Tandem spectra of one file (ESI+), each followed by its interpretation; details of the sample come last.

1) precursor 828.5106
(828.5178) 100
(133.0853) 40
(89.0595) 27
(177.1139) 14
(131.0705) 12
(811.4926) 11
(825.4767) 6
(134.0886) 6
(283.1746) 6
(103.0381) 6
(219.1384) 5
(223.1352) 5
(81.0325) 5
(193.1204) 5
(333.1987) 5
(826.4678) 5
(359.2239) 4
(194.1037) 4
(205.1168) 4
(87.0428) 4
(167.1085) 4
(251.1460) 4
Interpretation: Ion formula probably C36H78NO19+. This scan alone may not settle the call. RT 3.3 min.
Peak formulas, by exact mass: 81.0325 C5H5O+ | 87.0428 C4H7O2+ | 89.0595 C4H9O2+ | 103.0381 C4H7O3+ | 131.0705 C6H11O3+ | 133.0853 C6H13O3+ | 219.1384 C14H19O2+ | 223.1352 C16H17N+• | 283.1746 C12H27O7+ | 359.2239 C25H29NO+• | 828.5178 C36H78NO19+ (precursor)

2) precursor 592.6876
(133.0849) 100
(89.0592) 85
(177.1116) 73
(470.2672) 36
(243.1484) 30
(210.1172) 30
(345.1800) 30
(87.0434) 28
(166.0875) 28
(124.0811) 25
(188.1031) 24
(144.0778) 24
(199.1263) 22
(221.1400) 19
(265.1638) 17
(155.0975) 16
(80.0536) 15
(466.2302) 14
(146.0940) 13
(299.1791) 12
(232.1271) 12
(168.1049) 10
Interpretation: By mass alone: 89.0592 C4H9O2+, 87.0434 C4H7O2+. Often a marker: 89.0592 (polyethylene glycol unit); isomers are possible. RT 4.0 min.

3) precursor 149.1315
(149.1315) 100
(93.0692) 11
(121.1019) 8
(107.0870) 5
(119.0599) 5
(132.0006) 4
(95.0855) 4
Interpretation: Ion formula C11H17+; adduct and structure open. May be an in-source fragment. RT 5.3 min.

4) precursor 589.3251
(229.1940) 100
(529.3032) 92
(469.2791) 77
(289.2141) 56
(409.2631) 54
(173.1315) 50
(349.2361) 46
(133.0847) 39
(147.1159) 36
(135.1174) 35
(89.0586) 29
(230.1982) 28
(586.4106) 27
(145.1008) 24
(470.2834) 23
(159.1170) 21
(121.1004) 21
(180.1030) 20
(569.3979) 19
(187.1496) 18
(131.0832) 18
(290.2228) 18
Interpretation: Ion formula probably C29H49O12+. This ion alone may not settle the call. RT 6.0 min.
Peak formulas, by exact mass: 89.0586 C4H9O2+ | 121.1004 C9H13+ | 133.0847 C6H13O3+ | 135.1174 C10H15+ | 145.1008 C11H13+ | 147.1159 C11H15+ | 159.1170 C12H15+ | 173.1315 C13H17+ | 229.1940 C17H25+ | 289.2141 C19H29O2+ | 290.2228 C19H30O2+• | 349.2361 C21H33O4+ | 469.2791 C25H41O8+

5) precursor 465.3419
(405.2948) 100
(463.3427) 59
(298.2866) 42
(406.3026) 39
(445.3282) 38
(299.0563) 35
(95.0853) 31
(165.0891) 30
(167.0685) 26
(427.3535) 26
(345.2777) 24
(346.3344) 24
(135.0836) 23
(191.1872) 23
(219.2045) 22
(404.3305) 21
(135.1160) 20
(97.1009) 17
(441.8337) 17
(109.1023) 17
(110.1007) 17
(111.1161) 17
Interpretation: By mass alone: 135.1160 C10H15+, 111.1161 C8H15+, 97.1009 C7H13+, 95.0853 C7H11+. RT 7.8 min.

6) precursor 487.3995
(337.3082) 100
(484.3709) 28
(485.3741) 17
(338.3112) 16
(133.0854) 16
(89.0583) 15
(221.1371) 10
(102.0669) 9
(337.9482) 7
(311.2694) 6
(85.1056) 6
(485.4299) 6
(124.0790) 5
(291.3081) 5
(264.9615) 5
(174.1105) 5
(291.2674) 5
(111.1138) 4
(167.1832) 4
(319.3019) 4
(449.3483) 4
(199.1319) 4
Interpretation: Ion formula probably C28H55O6+. RT 8.2 min.
Peak formulas, by exact mass: 199.1319 C11H19O3+ | 337.3082 C22H41O2+

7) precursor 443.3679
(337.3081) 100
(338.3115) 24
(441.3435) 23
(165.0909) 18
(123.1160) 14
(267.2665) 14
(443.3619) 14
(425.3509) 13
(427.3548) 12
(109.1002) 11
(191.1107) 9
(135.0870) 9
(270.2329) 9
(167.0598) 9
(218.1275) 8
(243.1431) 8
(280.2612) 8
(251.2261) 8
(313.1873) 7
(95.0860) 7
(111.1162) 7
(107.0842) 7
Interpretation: By mass alone: 123.1160 C9H15+, 111.1162 C8H15+, 109.1002 C8H13+, 95.0860 C7H11+. RT 8.2 min.

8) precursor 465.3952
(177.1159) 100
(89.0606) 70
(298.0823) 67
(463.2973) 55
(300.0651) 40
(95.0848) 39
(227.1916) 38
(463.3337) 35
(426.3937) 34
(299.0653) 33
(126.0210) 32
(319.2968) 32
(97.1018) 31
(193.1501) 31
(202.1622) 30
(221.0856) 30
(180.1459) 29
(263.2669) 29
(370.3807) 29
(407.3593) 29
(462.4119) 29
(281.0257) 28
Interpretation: By mass alone: 97.1018 C7H13+, 95.0848 C7H11+. RT 8.3 min.

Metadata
Species: Homo sapiens
Mass spectrometer: maXis impact HD
Method: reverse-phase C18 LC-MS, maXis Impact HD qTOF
Material: stool (fecal swab)
Extract: 90% ethanol-water
Dataset: American Gut Phase 1 - Metabolomics
